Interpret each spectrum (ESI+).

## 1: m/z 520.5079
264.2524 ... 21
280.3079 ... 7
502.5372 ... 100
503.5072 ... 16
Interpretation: Composition C34H66NO2+; not identified further. A better scan would help confirm this. Some main peaks are unassigned, so the spectrum may be mixed. Observed at 26 s.

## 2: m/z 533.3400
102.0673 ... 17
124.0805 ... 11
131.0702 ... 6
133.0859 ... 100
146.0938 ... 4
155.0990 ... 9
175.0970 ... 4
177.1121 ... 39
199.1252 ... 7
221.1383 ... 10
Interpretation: By mass alone: 133.0859 C6H13O3+, 131.0702 C6H11O3+. Commonly read as 133.0859 (polyethylene glycol unit), though other structures fit. Formula: undetermined. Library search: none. Observed at 141 s.

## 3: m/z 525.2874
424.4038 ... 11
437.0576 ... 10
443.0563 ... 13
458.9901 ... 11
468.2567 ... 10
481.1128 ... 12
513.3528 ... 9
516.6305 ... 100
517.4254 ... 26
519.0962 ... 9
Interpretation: Composition C22H46NaO12+; not identified further. Another ion of the same compound would help confirm this. Observed at 167 s.

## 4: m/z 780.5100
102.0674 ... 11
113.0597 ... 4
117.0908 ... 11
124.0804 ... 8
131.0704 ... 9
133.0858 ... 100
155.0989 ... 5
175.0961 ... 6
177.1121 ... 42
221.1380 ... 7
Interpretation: By mass alone: 133.0858 C6H13O3+, 131.0704 C6H11O3+, 117.0908 C6H13O2+. Commonly read as 133.0858 (polyethylene glycol unit), though other structures fit. Formula: undetermined. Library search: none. Observed at 193 s.

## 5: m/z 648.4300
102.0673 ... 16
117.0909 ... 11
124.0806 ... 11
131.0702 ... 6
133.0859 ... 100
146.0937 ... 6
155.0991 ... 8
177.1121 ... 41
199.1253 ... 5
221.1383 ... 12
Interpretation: By mass alone: 133.0859 C6H13O3+, 131.0702 C6H11O3+, 117.0909 C6H13O2+. Commonly read as 133.0859 (polyethylene glycol unit), though other structures fit. Formula: undetermined. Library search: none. Observed at 201 s.

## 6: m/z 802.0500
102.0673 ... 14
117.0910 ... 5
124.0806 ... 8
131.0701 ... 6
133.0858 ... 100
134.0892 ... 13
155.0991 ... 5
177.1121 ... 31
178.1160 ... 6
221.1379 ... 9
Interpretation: By mass alone: 133.0858 C6H13O3+, 131.0701 C6H11O3+. Commonly read as 133.0858 (polyethylene glycol unit), though other structures fit. Formula: undetermined. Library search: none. Observed at 382 s.

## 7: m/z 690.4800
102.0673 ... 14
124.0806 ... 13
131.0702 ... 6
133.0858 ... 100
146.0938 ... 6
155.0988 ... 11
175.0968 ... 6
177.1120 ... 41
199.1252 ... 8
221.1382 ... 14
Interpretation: By mass alone: 133.0858 C6H13O3+, 131.0702 C6H11O3+. Commonly read as 133.0858 (polyethylene glycol unit), though other structures fit. Formula: undetermined. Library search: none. Observed at 388 s.

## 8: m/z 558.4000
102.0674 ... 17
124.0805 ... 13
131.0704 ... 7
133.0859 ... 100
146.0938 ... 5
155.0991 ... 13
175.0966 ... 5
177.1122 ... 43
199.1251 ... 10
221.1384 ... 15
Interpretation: By mass alone: 133.0859 C6H13O3+, 131.0704 C6H11O3+. Commonly read as 133.0859 (polyethylene glycol unit), though other structures fit. Tentative formulas, best first: C30H56NO8+, score 0.13. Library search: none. Observed at 406 s.

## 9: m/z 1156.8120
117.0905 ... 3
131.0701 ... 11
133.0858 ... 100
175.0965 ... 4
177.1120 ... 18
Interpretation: By mass alone: 133.0858 C6H13O3+, 131.0701 C6H11O3+. Commonly read as 133.0858 (polyethylene glycol unit), though other structures fit. Formula: undetermined. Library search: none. Observed at 435 s.

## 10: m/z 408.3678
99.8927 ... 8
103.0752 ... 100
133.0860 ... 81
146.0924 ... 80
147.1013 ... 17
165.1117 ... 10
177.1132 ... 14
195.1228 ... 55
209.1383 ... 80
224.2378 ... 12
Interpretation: Ion formula probably C22H50NO5+. This spectrum alone may not be enough to confirm it. Observed at 547 s.
Peak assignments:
  m/z 103.0752 C5H11O2+
  m/z 147.1013 C7H15O3+
  m/z 165.1117 C7H17O4+
  m/z 195.1228 C8H19O5+
  m/z 209.1383 C9H21O5+
  m/z 224.2378 C15H30N+
Chance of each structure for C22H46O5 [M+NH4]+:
  2-[2-[2-(2-tetradecoxyethoxy)ethoxy]ethoxy]ethanol, CCCCCCCCCCCCCCOCCOCCOCCOCCO (0.21)
  other (0.79)

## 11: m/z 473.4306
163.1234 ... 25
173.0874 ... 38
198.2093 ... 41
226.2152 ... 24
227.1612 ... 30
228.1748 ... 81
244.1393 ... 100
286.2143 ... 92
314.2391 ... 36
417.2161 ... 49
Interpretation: By mass alone: 163.1234 C10H15N2+. Formula: undetermined. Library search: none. Observed at 630 s.

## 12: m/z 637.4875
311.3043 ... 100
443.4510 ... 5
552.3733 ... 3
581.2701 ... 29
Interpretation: Composition C34H69O10+; not identified further. A better scan would help confirm this. Some main peaks are unassigned, so the spectrum may be mixed. Observed at 662 s.

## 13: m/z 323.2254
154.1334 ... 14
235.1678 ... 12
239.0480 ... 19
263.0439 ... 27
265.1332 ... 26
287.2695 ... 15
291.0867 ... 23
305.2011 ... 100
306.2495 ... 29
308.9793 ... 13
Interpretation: By mass alone: 154.1334 C8H16N3+. Formula: undetermined. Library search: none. Observed at 676 s.

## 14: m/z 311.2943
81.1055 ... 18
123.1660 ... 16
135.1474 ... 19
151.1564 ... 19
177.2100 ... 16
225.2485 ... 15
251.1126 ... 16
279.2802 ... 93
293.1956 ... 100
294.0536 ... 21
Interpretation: Ion formula probably C20H39O2+. A better scan would help confirm this. Observed at 690 s.

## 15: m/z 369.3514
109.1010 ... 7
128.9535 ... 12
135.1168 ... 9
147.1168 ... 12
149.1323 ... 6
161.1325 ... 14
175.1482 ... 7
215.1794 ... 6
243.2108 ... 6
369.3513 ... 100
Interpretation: [M+H-H2O]+ of C27H46O; best candidate, uncertain: Cholesterol, CC(C)CCCC(C)C1CCC2C3CC=C4CC(O)CCC4(C)C3CCC12C. Observed at 763 s.
Peak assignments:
  m/z 109.1010 C8H13+
  m/z 135.1168 C10H15+
  m/z 147.1168 C11H15+
  m/z 149.1323 C11H17+
  m/z 161.1325 C12H17+
  m/z 175.1482 C13H19+
  m/z 215.1794 C16H23+
  m/z 243.2108 C18H27+
  m/z 369.3513 C27H45+ (precursor)
Chance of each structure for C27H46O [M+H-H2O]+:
  Cholesterol, CC(C)CCCC(C)C1CCC2C3CC=C4CC(O)CCC4(C)C3CCC12C (0.61)
  other (0.39)

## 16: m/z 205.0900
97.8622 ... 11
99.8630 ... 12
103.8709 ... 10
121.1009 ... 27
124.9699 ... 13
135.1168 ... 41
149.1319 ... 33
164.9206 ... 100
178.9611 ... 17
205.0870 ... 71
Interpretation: Formula: undetermined. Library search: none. Observed at 846 s.

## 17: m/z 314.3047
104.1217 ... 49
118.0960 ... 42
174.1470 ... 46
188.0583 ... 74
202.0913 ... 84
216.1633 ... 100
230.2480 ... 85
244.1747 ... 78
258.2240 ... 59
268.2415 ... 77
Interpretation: Ion formula probably C19H40NO2+. Observed at 1020 s.

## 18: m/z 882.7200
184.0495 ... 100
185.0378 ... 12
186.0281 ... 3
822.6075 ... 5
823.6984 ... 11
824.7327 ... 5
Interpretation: Ion formula probably C52H99NO7P+. The selected precursor is its M+2 isotope peak. Observed at 1500 s.

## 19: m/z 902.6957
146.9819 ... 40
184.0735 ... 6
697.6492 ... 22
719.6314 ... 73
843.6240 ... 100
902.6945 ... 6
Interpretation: A weak lead: PC O-44:4, C52H98NO7P, [M+Na]+. Another ion of the same compound would help confirm this. Observed at 1501 s.
Peak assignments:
  m/z 146.9819 C2H5NaO4P+
  m/z 843.6240 C49H89NaO7P+
  m/z 902.6945 C52H98NNaO7P+ (precursor)

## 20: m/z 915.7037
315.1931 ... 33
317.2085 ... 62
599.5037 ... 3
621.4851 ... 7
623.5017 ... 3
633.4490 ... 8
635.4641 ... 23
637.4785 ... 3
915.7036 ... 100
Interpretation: Ion formula probably C57H96NaO7+. Observed at 1555 s.
Peak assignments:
  m/z 315.1931 C18H28NaO3+
  m/z 317.2085 C18H30NaO3+
  m/z 599.5037 C39H67O4+
  m/z 637.4785 C39H66NaO5+
  m/z 915.7036 C57H96NaO7+ (precursor)

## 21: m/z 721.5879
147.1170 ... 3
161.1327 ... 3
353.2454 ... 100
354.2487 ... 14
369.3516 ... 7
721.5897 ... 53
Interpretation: A weak lead: CE 22:5, C49H78O2, [M+Na]+. Observed at 1701 s.
Peak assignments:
  m/z 353.2454 C22H34NaO2+
  m/z 369.3516 C27H45+
  m/z 721.5897 C49H78NaO2+ (precursor)

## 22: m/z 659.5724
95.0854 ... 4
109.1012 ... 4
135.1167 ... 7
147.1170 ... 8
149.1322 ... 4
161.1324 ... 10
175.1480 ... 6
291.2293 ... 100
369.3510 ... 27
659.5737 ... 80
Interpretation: Probably CE 17:1, C44H76O2, as [M+Na]+. Observed at 1731 s.
Peak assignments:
  m/z 95.0854 C7H11+
  m/z 109.1012 C8H13+
  m/z 135.1167 C10H15+
  m/z 147.1170 C11H15+
  m/z 161.1324 C12H17+
  m/z 175.1480 C13H19+
  m/z 291.2293 C17H32NaO2+
  m/z 369.3510 C27H45+
  m/z 659.5737 C44H76NaO2+ (precursor)

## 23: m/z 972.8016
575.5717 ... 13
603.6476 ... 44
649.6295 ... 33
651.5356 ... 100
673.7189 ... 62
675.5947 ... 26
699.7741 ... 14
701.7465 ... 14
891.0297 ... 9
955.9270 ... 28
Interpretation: Ion formula probably C63H106NO6+. Observed at 1793 s.
Peak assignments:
  m/z 649.6295 C46H81O+
  m/z 651.5356 C43H71O4+
  m/z 699.7741 C50H99+

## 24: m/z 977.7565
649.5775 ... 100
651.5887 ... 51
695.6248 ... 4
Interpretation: Ion formula probably C63H102NaO6+. Observed at 1797 s.
Peak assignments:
  m/z 649.5775 C41H77O5+

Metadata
Source: Homo sapiens
MS platform: LTQ Velos ETD
Sample: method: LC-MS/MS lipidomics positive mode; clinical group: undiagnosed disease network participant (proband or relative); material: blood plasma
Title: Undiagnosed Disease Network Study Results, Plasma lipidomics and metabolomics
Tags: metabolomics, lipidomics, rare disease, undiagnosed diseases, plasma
